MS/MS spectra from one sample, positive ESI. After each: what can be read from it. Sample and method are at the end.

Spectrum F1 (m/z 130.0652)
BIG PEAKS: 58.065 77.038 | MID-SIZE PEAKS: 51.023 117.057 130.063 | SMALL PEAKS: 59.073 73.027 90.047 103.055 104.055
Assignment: Composition C9H8N+; not identified further. Retention 0.5 min.

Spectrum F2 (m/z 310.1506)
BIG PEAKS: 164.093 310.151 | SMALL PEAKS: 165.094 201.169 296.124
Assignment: Precursor loses C6H10O4 to 164.093. Best ion formula, uncertain: C13H20N5O4+. This scan alone may not settle the call. Retention 0.9 min.

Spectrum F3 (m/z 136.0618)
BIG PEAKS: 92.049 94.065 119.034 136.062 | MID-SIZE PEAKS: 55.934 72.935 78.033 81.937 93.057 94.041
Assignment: Best ion formula, uncertain: C5H6N5+. Retention 0.5 min.

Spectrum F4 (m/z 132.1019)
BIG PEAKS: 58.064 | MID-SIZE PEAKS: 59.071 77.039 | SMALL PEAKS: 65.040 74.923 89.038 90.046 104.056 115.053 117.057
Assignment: Composition C6H14NO2+; not identified further. This scan alone may not settle the call. Retention 0.5 min.

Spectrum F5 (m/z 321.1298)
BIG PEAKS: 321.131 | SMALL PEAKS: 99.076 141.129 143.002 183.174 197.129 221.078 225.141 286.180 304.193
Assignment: Unknown. Retention 1.3 min.

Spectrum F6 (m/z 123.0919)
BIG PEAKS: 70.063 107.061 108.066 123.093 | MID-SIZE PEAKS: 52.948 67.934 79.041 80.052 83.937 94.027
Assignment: Unknown. Retention 0.5 min.

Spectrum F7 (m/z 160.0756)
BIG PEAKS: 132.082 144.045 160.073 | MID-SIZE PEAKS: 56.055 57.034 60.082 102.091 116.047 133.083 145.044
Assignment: Precursor loses CO to 132.082. Low-mass fragments fit 57.034 C3H5O+. Formula candidates: C10H10NO+ (score 0.94, explains 55%). Retention 0.5 min.

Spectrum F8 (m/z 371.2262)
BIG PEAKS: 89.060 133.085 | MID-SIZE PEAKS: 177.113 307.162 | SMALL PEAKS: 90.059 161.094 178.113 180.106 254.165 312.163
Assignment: [M+H]+ of C16H34O9, probably Octaethylene glycol, OCCOCCOCCOCCOCCOCCOCCOCCO. Class: Organooxygen compounds. This scan alone may not settle the call. Retention 1.0 min.
Ranked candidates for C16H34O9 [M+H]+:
- Octaethylene glycol, OCCOCCOCCOCCOCCOCCOCCOCCO, p=0.83
- something else, p=0.17

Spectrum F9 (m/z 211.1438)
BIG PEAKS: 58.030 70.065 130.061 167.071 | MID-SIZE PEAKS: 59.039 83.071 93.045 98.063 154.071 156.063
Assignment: Best ion formula, uncertain: C11H19N2O2+. Much of the strong signal is not assigned to this ion. Retention 1.2 min.

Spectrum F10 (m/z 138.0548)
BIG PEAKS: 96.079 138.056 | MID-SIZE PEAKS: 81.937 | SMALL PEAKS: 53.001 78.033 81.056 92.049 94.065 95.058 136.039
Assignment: Precursor loses CO2 to 94.065. Composition C7H8NO2+; not identified further. This scan alone may not settle the call. Retention 0.7 min.

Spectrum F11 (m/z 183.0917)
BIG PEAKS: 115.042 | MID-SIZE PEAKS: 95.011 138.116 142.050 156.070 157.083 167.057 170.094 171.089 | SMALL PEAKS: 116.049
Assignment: Composition C12H11N2+; not identified further. This scan alone may not settle the call. Retention 1.1 min.

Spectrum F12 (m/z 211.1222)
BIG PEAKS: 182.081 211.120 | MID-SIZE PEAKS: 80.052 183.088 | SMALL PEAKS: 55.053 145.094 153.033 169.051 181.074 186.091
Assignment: Ion C14H15N2+, likely [M+H]+ of C14H14N2; structure open. Retention 1.3 min.

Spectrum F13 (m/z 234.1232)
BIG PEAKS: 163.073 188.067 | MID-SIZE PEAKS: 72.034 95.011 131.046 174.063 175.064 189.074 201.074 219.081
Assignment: Best ion formula, uncertain: C12H16N3O2+. Retention 1.1 min.

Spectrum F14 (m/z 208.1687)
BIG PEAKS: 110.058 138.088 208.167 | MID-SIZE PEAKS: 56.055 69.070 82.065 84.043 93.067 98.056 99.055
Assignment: Best ion formula, uncertain: C13H22NO+. Much of the strong signal is not assigned to this ion. Retention 1.4 min.

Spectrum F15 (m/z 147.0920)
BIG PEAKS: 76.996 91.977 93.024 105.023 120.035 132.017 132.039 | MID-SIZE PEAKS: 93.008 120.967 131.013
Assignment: Best ion formula, uncertain: C9H11N2+. This scan alone may not settle the call. Retention 1.2 min.

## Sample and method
Organism: Antarctic bacteria
Instrument: Agilent QTOF
Medium: SCA
Treatment: sodium nitroprusside (SNP)
Project: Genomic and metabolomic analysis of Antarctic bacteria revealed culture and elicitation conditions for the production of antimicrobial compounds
Keywords: Metabolome, Antarctic, Bacteria
Accession: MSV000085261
